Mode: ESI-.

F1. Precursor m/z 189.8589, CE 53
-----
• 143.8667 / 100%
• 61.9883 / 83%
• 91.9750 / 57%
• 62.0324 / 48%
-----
Reads as inorganic or metal-containing ion. A better scan would help confirm this. Confidence 0.78. RT 24.8 min.

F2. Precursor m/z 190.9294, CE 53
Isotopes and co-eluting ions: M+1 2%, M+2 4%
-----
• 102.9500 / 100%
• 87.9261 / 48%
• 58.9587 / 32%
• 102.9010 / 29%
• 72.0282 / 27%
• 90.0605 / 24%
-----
Reads as inorganic or metal-containing ion. A better scan would help confirm this. Confidence 0.78. RT 24.9 min.

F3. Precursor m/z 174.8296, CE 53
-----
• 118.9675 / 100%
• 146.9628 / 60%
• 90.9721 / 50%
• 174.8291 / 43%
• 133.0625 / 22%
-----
Reads as inorganic or metal-containing ion. Confidence 0.80. The spectrum may be mixed. RT 24.9 min.

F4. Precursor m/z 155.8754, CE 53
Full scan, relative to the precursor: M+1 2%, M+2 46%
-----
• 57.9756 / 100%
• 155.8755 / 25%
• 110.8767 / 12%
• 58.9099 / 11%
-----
Reads as inorganic or metal-containing ion. Confidence 0.80. RT 25.0 min.

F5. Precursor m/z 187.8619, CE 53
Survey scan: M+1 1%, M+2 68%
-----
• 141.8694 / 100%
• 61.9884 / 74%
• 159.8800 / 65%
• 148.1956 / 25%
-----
Reads as inorganic or metal-containing ion. A better scan would help confirm this. Confidence 0.78. RT 25.1 min.

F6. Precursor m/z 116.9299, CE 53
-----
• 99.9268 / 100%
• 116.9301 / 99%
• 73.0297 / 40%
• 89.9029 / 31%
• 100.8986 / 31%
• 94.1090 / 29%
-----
Reads as inorganic or metal-containing ion. Confidence 0.65. The spectrum may be mixed. RT 25.1 min.

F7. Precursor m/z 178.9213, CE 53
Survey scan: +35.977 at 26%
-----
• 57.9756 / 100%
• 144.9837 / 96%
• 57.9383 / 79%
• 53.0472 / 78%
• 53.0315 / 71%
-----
Reads as inorganic or metal-containing ion. Confidence 0.65. RT 25.1 min.

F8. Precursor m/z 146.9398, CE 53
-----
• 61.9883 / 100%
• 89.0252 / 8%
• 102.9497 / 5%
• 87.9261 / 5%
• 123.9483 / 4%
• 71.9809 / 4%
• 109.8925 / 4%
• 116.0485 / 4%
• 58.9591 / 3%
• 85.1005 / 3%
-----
Reads as inorganic or metal-containing ion. A better scan would help confirm this. Confidence 0.78. The spectrum may be mixed. RT 25.2 min.

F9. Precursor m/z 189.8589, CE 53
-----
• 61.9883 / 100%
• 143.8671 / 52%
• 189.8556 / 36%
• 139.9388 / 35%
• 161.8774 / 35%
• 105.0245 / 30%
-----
Reads as inorganic or metal-containing ion. A better scan would help confirm this. Confidence 0.78. RT 25.2 min.

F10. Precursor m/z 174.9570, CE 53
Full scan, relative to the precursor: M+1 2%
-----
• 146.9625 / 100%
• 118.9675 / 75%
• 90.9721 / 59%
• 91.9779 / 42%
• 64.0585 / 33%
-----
Reads as inorganic or metal-containing ion. Confidence 0.80. RT 25.2 min.

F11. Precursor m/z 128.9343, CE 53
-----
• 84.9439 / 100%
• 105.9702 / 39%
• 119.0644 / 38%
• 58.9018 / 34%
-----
Reads as inorganic or metal-containing ion. Confidence 0.65. The spectrum may be mixed. RT 25.3 min.

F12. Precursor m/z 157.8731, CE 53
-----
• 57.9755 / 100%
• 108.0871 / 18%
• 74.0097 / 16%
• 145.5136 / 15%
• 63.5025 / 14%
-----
Reads as inorganic or metal-containing ion. A better scan would help confirm this. Confidence 0.78. RT 25.3 min.

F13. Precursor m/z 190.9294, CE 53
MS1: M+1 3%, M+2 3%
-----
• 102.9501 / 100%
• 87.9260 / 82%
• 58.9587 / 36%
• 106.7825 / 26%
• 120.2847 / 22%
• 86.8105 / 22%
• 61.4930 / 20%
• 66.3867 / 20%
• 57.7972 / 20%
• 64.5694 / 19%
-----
Reads as inorganic or metal-containing ion. A better scan would help confirm this. Confidence 0.78. RT 25.3 min.

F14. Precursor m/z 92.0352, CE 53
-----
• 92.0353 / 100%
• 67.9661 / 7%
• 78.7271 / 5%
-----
Tentative composition C2H6NO3-. A better scan would help confirm this. RT 25.4 min.

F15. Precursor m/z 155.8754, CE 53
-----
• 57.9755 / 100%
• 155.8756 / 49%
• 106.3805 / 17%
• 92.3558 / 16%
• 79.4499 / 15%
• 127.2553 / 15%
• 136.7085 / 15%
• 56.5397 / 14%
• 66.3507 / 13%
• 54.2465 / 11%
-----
Reads as inorganic or metal-containing ion. A better scan would help confirm this. Confidence 0.78. RT 25.4 min.

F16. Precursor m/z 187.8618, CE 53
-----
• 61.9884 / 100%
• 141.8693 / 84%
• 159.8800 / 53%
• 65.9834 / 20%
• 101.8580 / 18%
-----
Reads as inorganic or metal-containing ion. A better scan would help confirm this. Confidence 0.78. RT 25.4 min.

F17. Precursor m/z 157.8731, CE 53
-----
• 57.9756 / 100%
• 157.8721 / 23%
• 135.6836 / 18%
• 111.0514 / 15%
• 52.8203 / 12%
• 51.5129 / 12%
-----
Reads as inorganic or metal-containing ion. A better scan would help confirm this. Confidence 0.78. RT 25.7 min.

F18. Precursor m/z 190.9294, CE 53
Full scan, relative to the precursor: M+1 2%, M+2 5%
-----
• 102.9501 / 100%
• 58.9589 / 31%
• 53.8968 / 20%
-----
Reads as inorganic or metal-containing ion. A better scan would help confirm this. Confidence 0.78. RT 25.7 min.

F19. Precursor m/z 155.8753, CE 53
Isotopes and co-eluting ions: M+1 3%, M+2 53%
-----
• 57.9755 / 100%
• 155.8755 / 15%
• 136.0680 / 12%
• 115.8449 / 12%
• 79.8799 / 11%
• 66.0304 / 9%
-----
Reads as inorganic or metal-containing ion. Confidence 0.65. RT 25.8 min.

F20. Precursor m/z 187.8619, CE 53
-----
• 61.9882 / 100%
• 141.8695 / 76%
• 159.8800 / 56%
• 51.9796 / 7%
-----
Reads as inorganic or metal-containing ion. A better scan would help confirm this. Confidence 0.78. RT 25.8 min.

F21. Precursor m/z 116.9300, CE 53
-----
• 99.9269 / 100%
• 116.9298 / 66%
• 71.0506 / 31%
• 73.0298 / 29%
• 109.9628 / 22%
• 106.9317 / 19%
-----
Reads as inorganic or metal-containing ion. Confidence 0.65. The spectrum may be mixed. RT 25.8 min.

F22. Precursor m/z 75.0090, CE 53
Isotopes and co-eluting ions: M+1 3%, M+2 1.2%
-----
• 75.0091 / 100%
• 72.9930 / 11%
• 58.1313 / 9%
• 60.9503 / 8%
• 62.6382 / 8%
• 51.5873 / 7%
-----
C2H3O3-; most likely C2H4O3 as [M-H]-. No structure assigned. RT 25.9 min.

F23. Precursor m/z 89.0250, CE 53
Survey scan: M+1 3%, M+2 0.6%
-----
• 89.0251 / 100% <C3H5O3- precursor>
• 71.0140 / 3% <C3H3O2- loss of H2O>
• 87.0094 / 2%
• 72.9934 / 1% <C2HO3- loss of CH4>
-----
C3H5O3-; most likely C3H6O3 as [M-H]-. No structure assigned. Confidence 0.84. RT 26.2 min.
Ranked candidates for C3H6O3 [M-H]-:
- Lactic acid, CC(O)C(=O)O: 0.17
- 1,1-dihydroxypropan-2-one, CC(=O)C(O)O: 0.08
- Dihydroxyacetone, O=C(CO)CO: 0.06
- prop-2-ene-1,1,2-triol, C=C(O)C(O)O: 0.05
- 3,3-dihydroxypropanal, O=CCC(O)O: 0.04
- something else: 0.60

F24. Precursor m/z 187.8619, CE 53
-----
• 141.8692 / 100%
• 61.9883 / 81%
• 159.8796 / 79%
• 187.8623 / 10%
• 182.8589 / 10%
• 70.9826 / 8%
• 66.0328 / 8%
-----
Reads as inorganic or metal-containing ion. Confidence 0.80. RT 26.2 min.

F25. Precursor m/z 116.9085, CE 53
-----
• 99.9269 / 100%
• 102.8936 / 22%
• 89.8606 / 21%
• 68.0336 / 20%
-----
Reads as inorganic or metal-containing ion. Confidence 0.65. The spectrum may be mixed. RT 26.2 min.

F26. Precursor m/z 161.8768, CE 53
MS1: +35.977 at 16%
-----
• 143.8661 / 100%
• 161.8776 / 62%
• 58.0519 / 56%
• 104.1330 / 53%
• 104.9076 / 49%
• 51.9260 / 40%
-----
Reads as inorganic or metal-containing ion. Confidence 0.65. RT 26.3 min.

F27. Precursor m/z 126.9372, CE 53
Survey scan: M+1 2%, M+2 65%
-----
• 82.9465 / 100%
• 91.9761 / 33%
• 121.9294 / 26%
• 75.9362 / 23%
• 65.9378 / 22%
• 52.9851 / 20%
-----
Reads as inorganic or metal-containing ion. Confidence 0.65. RT 26.4 min.

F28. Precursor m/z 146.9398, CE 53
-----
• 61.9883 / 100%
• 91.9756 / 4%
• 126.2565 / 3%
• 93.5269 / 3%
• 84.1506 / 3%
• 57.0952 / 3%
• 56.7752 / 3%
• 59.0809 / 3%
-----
Reads as inorganic or metal-containing ion. A better scan would help confirm this. Confidence 0.78. The spectrum may be mixed. RT 26.4 min.

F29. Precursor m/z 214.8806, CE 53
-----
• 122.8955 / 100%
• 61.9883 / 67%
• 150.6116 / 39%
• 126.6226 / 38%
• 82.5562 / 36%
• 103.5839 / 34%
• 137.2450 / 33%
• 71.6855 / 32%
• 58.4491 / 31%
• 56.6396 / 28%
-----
Reads as inorganic or metal-containing ion. A better scan would help confirm this. Confidence 0.74. RT 26.4 min.

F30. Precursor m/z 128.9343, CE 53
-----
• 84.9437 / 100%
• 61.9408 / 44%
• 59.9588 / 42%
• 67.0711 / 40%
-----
Reads as inorganic or metal-containing ion. Confidence 0.65. The spectrum may be mixed. RT 26.5 min.

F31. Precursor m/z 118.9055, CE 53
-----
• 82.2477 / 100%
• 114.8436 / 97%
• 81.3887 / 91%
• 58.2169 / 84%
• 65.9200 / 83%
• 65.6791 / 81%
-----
Reads as inorganic or metal-containing ion. A better scan would help confirm this. Confidence 0.77. RT 26.5 min.

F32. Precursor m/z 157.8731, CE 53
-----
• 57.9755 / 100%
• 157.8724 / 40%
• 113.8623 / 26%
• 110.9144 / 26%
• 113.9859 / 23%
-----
Reads as inorganic or metal-containing ion. Confidence 0.65. RT 26.5 min.

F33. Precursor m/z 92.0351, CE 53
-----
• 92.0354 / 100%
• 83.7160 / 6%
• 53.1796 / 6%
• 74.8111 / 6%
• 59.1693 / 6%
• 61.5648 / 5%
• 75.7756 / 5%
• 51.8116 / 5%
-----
The ion is C2H6NO3-. A better scan would help confirm this. RT 26.6 min.

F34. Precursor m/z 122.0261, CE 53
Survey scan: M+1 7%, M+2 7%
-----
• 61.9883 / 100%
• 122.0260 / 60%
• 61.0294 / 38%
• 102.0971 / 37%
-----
Reads as inorganic or metal-containing ion. A better scan would help confirm this. Confidence 0.78. RT 26.6 min.

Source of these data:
Organism or sample type: Rattus norvegicus
Acquired on: Thermo Q Exactive Orbitrap
Health: control (group housed)
Treatment: vehicle (saline)
Material: serum
Time: 3 weeks treatment
Sample metadata: group: Control; chromatography: HILIC; SeQuant ZIC-HILIC (150 x 2.1mm,5um)
Project: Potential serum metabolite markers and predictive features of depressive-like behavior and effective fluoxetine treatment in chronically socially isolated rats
